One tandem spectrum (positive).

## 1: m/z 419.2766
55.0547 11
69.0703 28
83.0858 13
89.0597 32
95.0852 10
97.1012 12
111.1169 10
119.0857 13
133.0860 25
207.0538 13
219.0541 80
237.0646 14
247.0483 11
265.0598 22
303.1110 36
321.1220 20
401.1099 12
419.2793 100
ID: Ion formula probably C23H40NaO5+. A better scan would help confirm this. It comes off at 4.4 min.

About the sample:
Source: Homo sapiens
Mass spectrometer: Q Exactive
Sample: treatment: bacteriophage therapy with antibiotics; material: skin swab; time: day 9; method: C18 reverse phase, positive ESI, Q Exactive; clinical group: Staphylococcus aureus device infection; extract: ethanol-water (1:1)
Study: Bacteriophage
MassIVE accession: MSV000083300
